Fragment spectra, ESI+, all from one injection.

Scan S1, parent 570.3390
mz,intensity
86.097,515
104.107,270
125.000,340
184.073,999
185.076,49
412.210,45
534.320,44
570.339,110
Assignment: Low-mass fragments fit 104.107 C5H14NO+, 86.097 C5H12N+. Possible markers: 104.107 (choline). No formula scored well. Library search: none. RT = 159 s

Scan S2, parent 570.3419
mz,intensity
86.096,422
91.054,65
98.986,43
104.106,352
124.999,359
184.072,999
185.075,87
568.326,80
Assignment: Low-mass fragments fit 104.106 C5H14NO+, 86.096 C5H12N+. Possible markers: 104.106 (choline). No formula scored well. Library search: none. RT = 162 s

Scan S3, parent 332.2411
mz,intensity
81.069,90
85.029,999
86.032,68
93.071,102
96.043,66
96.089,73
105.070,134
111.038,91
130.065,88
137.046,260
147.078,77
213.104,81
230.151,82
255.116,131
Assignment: Ion formula probably C17H34NO5+. A better scan would help confirm this. RT = 160 s.
Annotated peaks: 81.069: C6H9+; 85.029: C4H5O2+; 93.071: C7H9+; 96.043: C5H6NO+; 105.070: C8H9+; 130.065: C9H8N+; 137.046: C4H9O5+

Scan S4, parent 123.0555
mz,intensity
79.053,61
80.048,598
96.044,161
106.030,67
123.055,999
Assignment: Likely Nicotinamide, NC(=O)c1cccnc1 (C6H6N2O, [M+H]+). Class: Pyridines and derivatives. RT = 156 s.
Chance of each structure for C6H6N2O [M+H]+: Nicotinamide, NC(=O)c1cccnc1: 0.87; not listed: 0.13
Annotated peaks: 80.048: C5H6N+; 96.044: C5H6NO+; 106.030: C6H4NO+; 123.055: C6H7N2O+ precursor

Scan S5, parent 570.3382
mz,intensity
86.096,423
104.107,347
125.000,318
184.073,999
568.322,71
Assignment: Low-mass fragments fit 104.107 C5H14NO+, 86.096 C5H12N+. Possible markers: 104.107 (choline). No formula scored well. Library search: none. RT = 160 s

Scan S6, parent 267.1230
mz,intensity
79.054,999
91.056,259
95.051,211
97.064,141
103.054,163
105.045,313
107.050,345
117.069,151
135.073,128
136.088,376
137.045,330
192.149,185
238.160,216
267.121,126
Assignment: Ion formula probably C14H19O5+. RT = 153 s.
Annotated peaks: 79.054: C6H7+; 91.056: C7H7+; 97.064: C6H9O+; 103.054: C8H7+; 107.050: C7H7O+; 117.069: C9H9+; 137.045: C4H9O5+; 267.121: C14H19O5+ precursor

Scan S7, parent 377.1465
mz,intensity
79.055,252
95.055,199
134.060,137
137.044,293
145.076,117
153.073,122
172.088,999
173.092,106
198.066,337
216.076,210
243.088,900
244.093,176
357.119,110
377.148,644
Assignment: Likely Riboflavin, Cc1cc2nc3c(=O)[nH]c(=O)nc-3n(CC(O)C(O)C(O)CO)c2cc1C (C17H20N4O6, [M+H]+). Class: Pteridines and derivatives. RT = 151 s.
Chance of each structure for C17H20N4O6 [M+H]+: Riboflavin, Cc1cc2nc3c(=O)[nH]c(=O)nc-3n(CC(O)C(O)C(O)CO)c2cc1C: 0.77; Cc1cc2nc3[nH]c(=O)n(CC(O)C(O)C(O)CO)c(=O)c3nc2cc1C: 0.08; Cc1cc2nc(-c3nnco3)c(=O)n(CC(O)C(O)C(O)CO)c2cc1C: 0.06; not listed: 0.09
Annotated peaks: 79.055: C6H7+; 134.060: C8H8NO+; 137.044: C4H9O5+; 145.076: C9H9N2+; 172.088: C10H10N3+; 198.066: C11H8N3O+; 216.076: C11H10N3O2+; 377.148: C17H21N4O6+ precursor

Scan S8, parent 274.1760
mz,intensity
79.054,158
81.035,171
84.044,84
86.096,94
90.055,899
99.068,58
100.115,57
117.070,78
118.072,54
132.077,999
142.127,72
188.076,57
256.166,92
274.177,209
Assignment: Ion formula probably C12H24N3O4+. Class: Carboxylic acids and derivatives. A better scan would help confirm this. RT = 146 s.
Annotated peaks: 79.054: C6H7+; 81.035: C5H5O+; 84.044: C4H6NO+; 86.096: C5H12N+; 90.055: C3H8NO2+; 117.070: C9H9+; 132.077: C4H10N3O2+; 256.166: C12H22N3O3+; 274.177: C12H24N3O4+ precursor

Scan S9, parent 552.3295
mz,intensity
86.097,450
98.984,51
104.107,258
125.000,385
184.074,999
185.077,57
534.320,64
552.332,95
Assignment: A weak lead: PC 18:1;O, C26H50NO9P, [M+H]+. RT = 169 s.
Annotated peaks: 86.097: C5H12N+; 98.984: H4O4P+; 104.107: C5H14NO+; 125.000: C2H6O4P+; 534.320: C26H49NO8P+; 552.332: C26H51NO9P+ precursor

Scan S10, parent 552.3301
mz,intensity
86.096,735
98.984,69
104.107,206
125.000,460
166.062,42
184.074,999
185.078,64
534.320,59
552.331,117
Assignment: A weak lead: PC 18:1;O, C26H50NO9P, [M+H]+. RT = 168 s.
Annotated peaks: 86.096: C5H12N+; 98.984: H4O4P+; 104.107: C5H14NO+; 125.000: C2H6O4P+; 166.062: C5H13NO3P+; 184.074: C5H15NO4P+; 534.320: C26H49NO8P+; 552.331: C26H51NO9P+ precursor

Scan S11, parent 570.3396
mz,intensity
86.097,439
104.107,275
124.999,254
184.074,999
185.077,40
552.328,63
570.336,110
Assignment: Low-mass fragments fit 104.107 C5H14NO+, 86.097 C5H12N+. Possible markers: 104.107 (choline). Candidate ion formulas, none certain: C31H49NNaO7+, score 0.38. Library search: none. RT = 158 s

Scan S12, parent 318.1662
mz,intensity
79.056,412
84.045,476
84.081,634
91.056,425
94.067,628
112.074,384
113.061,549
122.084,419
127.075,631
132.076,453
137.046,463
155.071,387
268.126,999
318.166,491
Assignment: Low-mass fragments fit 84.081 C5H10N+, 84.045 C4H6NO+, 79.056 C6H7+. Possible markers: 84.081 (lysine or pipecolate immonium), 84.045 (glutamate or glutamine fragment). No formula scored well. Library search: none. RT = 146 s

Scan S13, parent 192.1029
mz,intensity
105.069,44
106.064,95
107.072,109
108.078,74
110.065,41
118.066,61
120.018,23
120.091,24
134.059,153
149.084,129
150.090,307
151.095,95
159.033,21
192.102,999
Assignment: Ion formula probably C11H14NO2+. RT = 150 s.
Annotated peaks: 105.069: C8H9+; 106.064: C7H8N+; 118.066: C8H8N+; 134.059: C8H8NO+; 150.090: C9H12NO+; 192.102: C11H14NO2+ precursor

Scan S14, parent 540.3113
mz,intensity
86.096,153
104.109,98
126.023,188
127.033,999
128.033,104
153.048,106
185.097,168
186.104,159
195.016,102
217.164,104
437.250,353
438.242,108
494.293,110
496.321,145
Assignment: Neutral losses: CO2 to 496.321. Low-mass fragments fit 86.096 C5H12N+. Possible markers: 86.096 (leucine or isoleucine immonium). No formula scored well. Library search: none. RT = 160 s

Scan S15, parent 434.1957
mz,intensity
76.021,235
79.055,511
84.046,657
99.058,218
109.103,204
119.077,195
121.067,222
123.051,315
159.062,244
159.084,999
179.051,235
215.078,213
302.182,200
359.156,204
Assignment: C18H32N3O7S+; most likely C18H31N3O7S as [M+H]+. No structure assigned. Class: Carboxylic acids and derivatives. A better scan would help confirm this. RT = 156 s.
Chance of each structure for C18H31N3O7S [M+H]+: CCCCCC(=O)CCSCC(NC(=O)CCC(N)C(=O)O)C(=O)NCC(=O)O (in silico): 0.13; CCCCCC(CC=O)SCC(NC(=O)CCC(N)C(=O)O)C(=O)NCC(=O)O: 0.10; not listed: 0.77
Annotated peaks: 76.021: C2H6NS+; 79.055: C6H7+; 84.046: C4H6NO+; 121.067: C5H13OS+; 159.084: C8H15OS+; 302.182: C15H28NO3S+; 359.156: C17H27O6S+

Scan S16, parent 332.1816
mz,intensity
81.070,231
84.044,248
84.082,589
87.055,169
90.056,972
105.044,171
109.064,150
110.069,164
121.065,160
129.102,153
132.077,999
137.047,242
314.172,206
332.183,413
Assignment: Ion formula probably C14H26N3O6+. This spectrum alone may not be enough to confirm it. RT = 145 s.
Chance of each structure for C14H25N3O6 [M+H]+: Ile-Ala-Glu, CCC(C)C(N)C(=O)NC(C)C(=O)NC(CCC(=O)O)C(=O)O: 0.17; Ala-Ile-Glu, CCC(C)C(NC(=O)C(C)N)C(=O)NC(CCC(=O)O)C(=O)O: 0.08; not listed: 0.75
Annotated peaks: 81.070: C6H9+; 84.044: C4H6NO+; 84.082: C5H10N+; 87.055: C3H7N2O+; 90.056: C3H8NO2+; 105.044: C6H5N2+; 109.064: C7H9O+; 121.065: C8H9O+; 129.102: C6H13N2O+; 132.077: C4H10N3O2+; 314.172: C14H24N3O5+; 332.183: C14H26N3O6+ precursor

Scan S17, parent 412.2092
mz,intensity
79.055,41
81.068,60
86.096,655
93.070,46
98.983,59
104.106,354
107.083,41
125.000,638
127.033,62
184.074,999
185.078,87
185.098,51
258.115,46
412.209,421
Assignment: A weak lead: LPC 9:1;O, C17H34NO8P, [M+H]+. RT = 150 s.
Annotated peaks: 79.055: C6H7+; 86.096: C5H12N+; 93.070: C7H9+; 98.983: H4O4P+; 104.106: C5H14NO+; 125.000: C2H6O4P+; 185.098: C13H13O+; 412.209: C17H35NO8P+ precursor

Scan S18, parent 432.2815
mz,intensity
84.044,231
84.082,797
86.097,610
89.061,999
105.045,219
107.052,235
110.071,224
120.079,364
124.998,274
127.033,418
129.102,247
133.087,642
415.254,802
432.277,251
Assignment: Ion formula probably C18H42NO10+. This spectrum alone may not be enough to confirm it. RT = 147 s.
Annotated peaks: 89.061: C4H9O2+; 133.087: C6H13O3+; 415.254: C18H39O10+; 432.277: C18H42NO10+ precursor

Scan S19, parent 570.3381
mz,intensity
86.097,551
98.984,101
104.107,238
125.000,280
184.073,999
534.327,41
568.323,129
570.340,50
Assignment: Low-mass fragments fit 104.107 C5H14NO+, 86.097 C5H12N+. Possible markers: 104.107 (choline). Candidate ion formulas, none certain: C31H49NNaO7+, score 0.08. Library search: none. RT = 161 s

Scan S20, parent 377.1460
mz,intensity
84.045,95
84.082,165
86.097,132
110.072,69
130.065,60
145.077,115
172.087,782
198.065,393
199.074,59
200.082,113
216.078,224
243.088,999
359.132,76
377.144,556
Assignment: Likely Riboflavin, Cc1cc2nc3c(=O)[nH]c(=O)nc-3n(CC(O)C(O)C(O)CO)c2cc1C (C17H20N4O6, [M+H]+). Class: Pteridines and derivatives. RT = 144 s.
Chance of each structure for C17H20N4O6 [M+H]+: Riboflavin, Cc1cc2nc3c(=O)[nH]c(=O)nc-3n(CC(O)C(O)C(O)CO)c2cc1C: 0.85; not listed: 0.15
Annotated peaks: 84.045: C4H6NO+; 84.082: C5H10N+; 86.097: C5H12N+; 110.072: C5H8N3+; 130.065: C9H8N+; 145.077: C9H9N2+; 172.087: C10H10N3+; 198.065: C11H8N3O+; 200.082: C11H10N3O+; 216.078: C11H10N3O2+; 359.132: C17H19N4O5+; 377.144: C17H21N4O6+ precursor

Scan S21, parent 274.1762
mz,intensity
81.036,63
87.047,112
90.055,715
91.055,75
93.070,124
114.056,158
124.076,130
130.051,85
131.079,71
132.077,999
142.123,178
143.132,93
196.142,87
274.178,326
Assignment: Ion formula probably C12H24N3O4+. Class: Carboxylic acids and derivatives. A better scan would help confirm this. RT = 148 s.
Annotated peaks: 90.055: C3H8NO2+; 91.055: C7H7+; 93.070: C7H9+; 114.056: C5H8NO2+; 124.076: C7H10NO+; 130.051: C5H8NO3+; 132.077: C4H10N3O2+; 142.123: C8H16NO+; 274.178: C12H24N3O4+ precursor

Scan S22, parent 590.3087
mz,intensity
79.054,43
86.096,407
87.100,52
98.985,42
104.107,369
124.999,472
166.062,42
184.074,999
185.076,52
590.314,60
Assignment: Ion formula probably C28H49NO10P+. RT = 166 s.
Annotated peaks: 79.054: C6H7+; 86.096: C5H12N+; 98.985: H4O4P+; 104.107: C5H14NO+; 124.999: C2H6O4P+; 166.062: C5H13NO3P+; 184.074: C5H15NO4P+; 590.314: C28H49NO10P+ precursor

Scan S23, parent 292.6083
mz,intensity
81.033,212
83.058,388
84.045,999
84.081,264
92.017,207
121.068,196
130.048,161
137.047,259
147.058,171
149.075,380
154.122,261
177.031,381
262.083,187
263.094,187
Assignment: Low-mass fragments fit 84.081 C5H10N+. Possible markers: 84.081 (lysine or pipecolate immonium). No formula scored well. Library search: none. RT = 143 s

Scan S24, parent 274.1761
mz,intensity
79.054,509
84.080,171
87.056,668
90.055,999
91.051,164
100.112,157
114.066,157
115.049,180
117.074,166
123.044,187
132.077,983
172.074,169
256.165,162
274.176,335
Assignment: Ion formula probably C12H24N3O4+. Class: Carboxylic acids and derivatives. A better scan would help confirm this. RT = 149 s.
Annotated peaks: 79.054: C6H7+; 84.080: C5H10N+; 87.056: C3H7N2O+; 90.055: C3H8NO2+; 91.051: C2H7N2O2+; 100.112: C6H14N+; 114.066: C4H8N3O+; 115.049: C4H7N2O2+; 123.044: C7H7O2+; 132.077: C4H10N3O2+; 256.165: C12H22N3O3+; 274.176: C12H24N3O4+ precursor

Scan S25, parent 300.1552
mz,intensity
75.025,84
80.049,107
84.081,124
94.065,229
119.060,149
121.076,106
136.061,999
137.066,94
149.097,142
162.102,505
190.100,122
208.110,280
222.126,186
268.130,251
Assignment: Neutral losses: CH4O to 268.130. Low-mass fragments fit 84.081 C5H10N+. Candidate ion formulas, none certain: C13H22N3O5+, score 0.22. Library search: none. RT = 144 s

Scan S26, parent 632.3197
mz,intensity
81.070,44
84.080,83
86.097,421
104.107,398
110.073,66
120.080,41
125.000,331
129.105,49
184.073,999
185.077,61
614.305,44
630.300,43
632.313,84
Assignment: Ion formula probably C30H51NO11P+. This ion alone may not settle the call. RT = 157 s.
Annotated peaks: 81.070: C6H9+; 84.080: C5H10N+; 86.097: C5H12N+; 104.107: C5H14NO+; 120.080: C8H10N+; 125.000: C2H6O4P+; 184.073: C5H15NO4P+; 614.305: C30H49NO10P+; 632.313: C30H51NO11P+ precursor

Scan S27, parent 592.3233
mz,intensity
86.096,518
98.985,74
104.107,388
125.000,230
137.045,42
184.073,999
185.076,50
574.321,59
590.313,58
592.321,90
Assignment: [M+H]+ of C28H50NO10P; a weak lead is 2-(prostaglandin H2)-glycero-3-phosphocholine, CCCCCC(O)C=CC1C2CC(OO2)C1CC=CCCCC(=O)OC(CO)COP(=O)([O-])OCC[N+](C)(C)C or something close to it. Class: Fatty Acyls. RT = 163 s.
Chance of each structure for C28H50NO10P [M+H]+: 2-(prostaglandin H2)-glycero-3-phosphocholine, CCCCCC(O)C=CC1C2CC(OO2)C1CC=CCCCC(=O)OC(CO)COP(=O)([O-])OCC[N+](C)(C)C: 0.16; 2-(prostaglandin E2)-glycero-3-phosphocholine, CCCCCC(O)C=CC1C(O)CC(=O)C1CC=CCCCC(=O)OC(CO)COP(=O)([O-])OCC[N+](C)(C)C: 0.12; not listed: 0.72
Annotated peaks: 86.096: C5H12N+; 98.985: H4O4P+; 104.107: C5H14NO+; 125.000: C2H6O4P+; 137.045: C4H9O5+; 184.073: C5H15NO4P+

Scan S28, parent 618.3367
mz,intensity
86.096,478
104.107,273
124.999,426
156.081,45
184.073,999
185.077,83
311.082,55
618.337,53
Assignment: C30H53NO10P+; most likely C30H52NO10P as [M+H]+. No structure assigned. Class: Glycerophospholipids. RT = 162 s.
Annotated peaks: 86.096: C5H12N+; 104.107: C5H14NO+; 124.999: C2H6O4P+; 156.081: C11H10N+; 184.073: C5H15NO4P+; 311.082: C18H16O3P+; 618.337: C30H53NO10P+ precursor

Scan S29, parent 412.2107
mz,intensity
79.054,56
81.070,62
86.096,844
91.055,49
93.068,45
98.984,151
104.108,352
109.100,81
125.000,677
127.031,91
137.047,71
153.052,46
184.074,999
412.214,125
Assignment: A weak lead: LPC 9:1;O, C17H34NO8P, [M+H]+. RT = 149 s.
Annotated peaks: 79.054: C6H7+; 81.070: C6H9+; 86.096: C5H12N+; 91.055: C7H7+; 98.984: H4O4P+; 104.108: C5H14NO+; 109.100: C8H13+; 125.000: C2H6O4P+; 412.214: C17H35NO8P+ precursor

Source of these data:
Source: Mus musculus
MS platform: maXis
Study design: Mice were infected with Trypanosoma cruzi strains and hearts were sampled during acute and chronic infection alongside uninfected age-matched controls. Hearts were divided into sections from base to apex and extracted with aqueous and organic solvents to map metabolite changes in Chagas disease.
Material: heart tissue
Health: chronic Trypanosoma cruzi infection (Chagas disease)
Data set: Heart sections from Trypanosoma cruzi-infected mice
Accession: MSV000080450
